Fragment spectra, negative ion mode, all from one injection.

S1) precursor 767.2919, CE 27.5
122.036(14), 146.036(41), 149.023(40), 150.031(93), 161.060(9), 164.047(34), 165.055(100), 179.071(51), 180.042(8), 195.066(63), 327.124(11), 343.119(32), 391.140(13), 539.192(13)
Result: By mass alone: 150.031 C6H4N3O2-, 122.036 C5H4N3O-. No confident formula. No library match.

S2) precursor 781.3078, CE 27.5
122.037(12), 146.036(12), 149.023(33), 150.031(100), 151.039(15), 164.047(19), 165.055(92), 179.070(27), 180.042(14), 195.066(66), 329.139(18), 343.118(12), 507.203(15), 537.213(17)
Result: By mass alone: 150.031 C6H4N3O2-, 122.037 C5H4N3O-. No confident formula. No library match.

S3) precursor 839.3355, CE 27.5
59.012(24), 71.013(17), 89.023(13), 94.029(19), 120.081(13), 134.060(27) (C6H6N4-•), 279.114(19) (C17H15N2O2-), 747.287(23) (C35H45N3O15-•), 779.314(30) (C39H47N4O13- (loss of C2H4O2)), 789.299(16) (C40H45N4O13- (loss of CH6O2)), 807.309(100) (C40H47N4O14- (loss of CH4O)), 808.310(22), 821.320(11), 839.335(38) (C41H51N4O15- (precursor))
Result: Best ion formula, uncertain: C41H51N4O15-.

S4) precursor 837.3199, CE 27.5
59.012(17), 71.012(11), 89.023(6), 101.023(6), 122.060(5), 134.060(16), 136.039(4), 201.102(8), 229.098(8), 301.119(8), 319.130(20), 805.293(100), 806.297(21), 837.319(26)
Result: Composition C41H49N4O15-; not identified further.

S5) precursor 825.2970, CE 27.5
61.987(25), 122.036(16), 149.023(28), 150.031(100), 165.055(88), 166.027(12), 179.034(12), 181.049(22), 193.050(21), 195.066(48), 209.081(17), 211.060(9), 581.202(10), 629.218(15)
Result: By mass alone: 166.027 C6H4N3O3-, 150.031 C6H4N3O2-, 122.036 C5H4N3O-. No confident formula. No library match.

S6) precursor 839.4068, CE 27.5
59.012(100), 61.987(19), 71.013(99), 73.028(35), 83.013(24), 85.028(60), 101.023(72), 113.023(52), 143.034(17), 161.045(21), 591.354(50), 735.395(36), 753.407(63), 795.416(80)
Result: Composition C42H63O17-; not identified further.

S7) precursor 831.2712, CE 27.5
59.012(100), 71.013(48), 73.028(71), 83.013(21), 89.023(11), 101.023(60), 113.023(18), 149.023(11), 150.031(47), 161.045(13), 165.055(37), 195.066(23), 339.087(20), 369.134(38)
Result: By mass alone: 150.031 C6H4N3O2-. No confident formula. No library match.

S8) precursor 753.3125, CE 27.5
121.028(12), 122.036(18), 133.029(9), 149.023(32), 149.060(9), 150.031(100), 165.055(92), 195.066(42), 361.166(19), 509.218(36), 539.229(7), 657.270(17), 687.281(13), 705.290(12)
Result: By mass alone: 150.031 C6H4N3O2-, 122.036 C5H4N3O-. Candidate ion formulas, none certain: C41H45N4O10- (score 0.09, explains 96%). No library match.

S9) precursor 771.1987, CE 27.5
128.034(8), 143.045(12), 151.003(24), 178.998(11), 243.029(6), 255.030(21), 271.025(36), 300.027(87) (C15H8O7-•), 301.035(72), 306.076(25), 307.079(6), 463.088(9) (C21H19O12-), 609.146(100) (C27H29O16-), 610.149(16)
Result: [M-H]- of C33H40O21; a weak lead is CC1OC(OCC2OC(Oc3c(-c4ccc(O)c(O)c4)oc4cc(O)cc(O)c4c3=O)C(O)C(O)C2OC2OC(CO)C(O)C(O)C2O)C(O)C(O)C1O or something close to it.

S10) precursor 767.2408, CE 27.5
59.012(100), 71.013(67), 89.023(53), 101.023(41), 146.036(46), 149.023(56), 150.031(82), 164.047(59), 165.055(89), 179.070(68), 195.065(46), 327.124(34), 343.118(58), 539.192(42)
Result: By mass alone: 150.031 C6H4N3O2-. No confident formula. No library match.

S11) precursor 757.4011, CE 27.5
149.060(6), 150.068(49), 163.076(12), 164.083(7), 179.107(14), 284.033(9), 285.040(6), 329.233(7), 447.093(14), 448.318(9), 463.343(11) (C28H47O5-), 509.348(25) (C29H49O7-), 713.411(100) (C37H61O13- (loss of CO2)), 714.414(23)
Result: Best ion formula, uncertain: C38H61O15-.

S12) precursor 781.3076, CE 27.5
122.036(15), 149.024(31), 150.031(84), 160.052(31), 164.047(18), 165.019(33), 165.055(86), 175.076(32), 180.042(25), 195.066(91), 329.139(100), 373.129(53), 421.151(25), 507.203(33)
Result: By mass alone: 150.031 C6H4N3O2-, 122.036 C5H4N3O-. No confident formula. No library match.

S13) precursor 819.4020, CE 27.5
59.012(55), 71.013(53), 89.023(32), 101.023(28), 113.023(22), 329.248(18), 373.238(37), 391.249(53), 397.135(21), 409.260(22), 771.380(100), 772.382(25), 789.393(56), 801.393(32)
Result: Neutral losses: H2O to 801.393, CH2O to 789.393. No confident formula. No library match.

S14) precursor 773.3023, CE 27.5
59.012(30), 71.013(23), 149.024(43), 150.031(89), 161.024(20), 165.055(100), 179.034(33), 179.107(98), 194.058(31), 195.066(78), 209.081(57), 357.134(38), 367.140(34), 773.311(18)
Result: By mass alone: 150.031 C6H4N3O2-. No confident formula. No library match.

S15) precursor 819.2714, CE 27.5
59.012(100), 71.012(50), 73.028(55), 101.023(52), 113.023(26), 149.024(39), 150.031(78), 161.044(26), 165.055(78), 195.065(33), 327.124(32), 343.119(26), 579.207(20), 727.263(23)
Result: By mass alone: 150.031 C6H4N3O2-. No confident formula. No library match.

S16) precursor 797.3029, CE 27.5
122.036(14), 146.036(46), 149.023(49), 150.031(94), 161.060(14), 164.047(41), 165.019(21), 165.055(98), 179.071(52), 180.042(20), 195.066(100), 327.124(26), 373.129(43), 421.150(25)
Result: By mass alone: 150.031 C6H4N3O2-, 122.036 C5H4N3O-. No confident formula. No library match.

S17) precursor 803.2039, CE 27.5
59.013(4), 133.028(9), 175.039(3), 284.033(8), 285.041(7) (C15H9O6-), 297.040(14) (C16H9O6-), 298.047(9), 299.055(15), 327.051(100) (C17H11O7-), 328.055(9), 339.050(4), 357.061(26), 447.093(85) (C21H19O11-), 448.097(10)
Result: Best ion formula, uncertain: C37H39O20-.

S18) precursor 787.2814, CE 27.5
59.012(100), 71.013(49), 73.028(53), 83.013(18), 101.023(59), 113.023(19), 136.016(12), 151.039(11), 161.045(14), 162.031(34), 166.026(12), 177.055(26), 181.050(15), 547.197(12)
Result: By mass alone: 166.026 C6H4N3O3-. No confident formula. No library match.

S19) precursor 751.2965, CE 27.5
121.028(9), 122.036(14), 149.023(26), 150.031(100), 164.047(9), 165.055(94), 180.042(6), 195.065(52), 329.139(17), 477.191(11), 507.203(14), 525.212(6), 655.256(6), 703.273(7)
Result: By mass alone: 150.031 C6H4N3O2-, 122.036 C5H4N3O-. No confident formula. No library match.

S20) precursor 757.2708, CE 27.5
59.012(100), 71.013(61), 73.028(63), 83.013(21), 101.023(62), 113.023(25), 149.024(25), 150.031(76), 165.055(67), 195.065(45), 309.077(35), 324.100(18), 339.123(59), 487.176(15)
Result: By mass alone: 150.031 C6H4N3O2-. No confident formula. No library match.

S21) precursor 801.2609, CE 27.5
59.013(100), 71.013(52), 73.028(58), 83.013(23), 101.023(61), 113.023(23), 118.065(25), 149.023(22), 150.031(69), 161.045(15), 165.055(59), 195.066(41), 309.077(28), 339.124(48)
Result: By mass alone: 150.031 C6H4N3O2-. No confident formula. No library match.

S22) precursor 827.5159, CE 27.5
59.013(8), 71.013(7), 101.023(5), 113.023(5), 255.233(58) (C16H31O2-), 256.236(6), 269.248(60) (C17H33O2-), 270.252(5), 279.233(5) (C18H31O2-), 297.243(21) (C18H33O3-), 313.239(4), 349.202(6), 367.212(100), 368.215(11)
Result: Best ion formula, uncertain: C44H75O14-.

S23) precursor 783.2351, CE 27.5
223.076(2), 253.050(2), 265.050(3), 267.066(38) (C16H11O4-), 268.070(3), 279.066(3), 295.061(71) (C17H11O5-), 296.065(6), 298.049(2), 307.061(8), 325.071(18), 326.075(2), 415.103(100) (C21H19O9-), 416.106(12)
Result: Best ion formula, uncertain: C35H43O20-.

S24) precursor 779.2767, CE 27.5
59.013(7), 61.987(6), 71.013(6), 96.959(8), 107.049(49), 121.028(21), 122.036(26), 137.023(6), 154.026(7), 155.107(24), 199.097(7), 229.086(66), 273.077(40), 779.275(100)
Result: By mass alone: 122.036 C5H4N3O-. No confident formula. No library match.

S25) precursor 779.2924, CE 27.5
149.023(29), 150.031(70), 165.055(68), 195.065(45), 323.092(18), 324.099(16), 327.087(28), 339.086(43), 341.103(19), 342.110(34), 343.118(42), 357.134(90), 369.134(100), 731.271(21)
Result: C41H47O15-; most likely C41H48O15 as [M-H]-. No structure assigned.

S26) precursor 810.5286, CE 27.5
59.013(1), 71.049(1), 78.958(3), 111.080(1), 125.096(2), 165.128(3), 247.207(2), 273.186(2), 279.233(38) (C18H31O2-), 280.236(3), 291.197(100) (C18H27O3-), 292.200(9), 504.310(17) (C25H47NO7P-), 505.312(2)
Result: Best ion formula, uncertain: C44H77NO10P-.

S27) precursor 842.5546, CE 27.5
78.958(11), 165.128(5), 224.068(4), 247.206(2), 273.186(3), 279.233(42) (C18H31O2-), 280.237(4), 291.197(47) (C18H27O3-), 292.200(5), 308.199(2), 323.222(100) (C19H31O4-), 324.226(9), 504.310(37) (C25H47NO7P-), 505.312(5)
Result: Best ion formula, uncertain: C45H81NO11P-.

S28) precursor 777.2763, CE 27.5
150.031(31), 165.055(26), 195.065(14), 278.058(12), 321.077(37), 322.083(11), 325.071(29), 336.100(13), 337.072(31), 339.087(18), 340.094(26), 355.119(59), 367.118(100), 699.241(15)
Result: Composition C41H45O15-; not identified further.

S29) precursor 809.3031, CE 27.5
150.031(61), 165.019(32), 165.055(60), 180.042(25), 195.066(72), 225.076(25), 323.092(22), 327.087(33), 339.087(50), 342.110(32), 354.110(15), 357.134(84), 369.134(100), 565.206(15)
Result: Composition C42H49O16-; not identified further.

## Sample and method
Species named by the depositors: Passiflora edulis
Instrument: Q Exactive
Dataset: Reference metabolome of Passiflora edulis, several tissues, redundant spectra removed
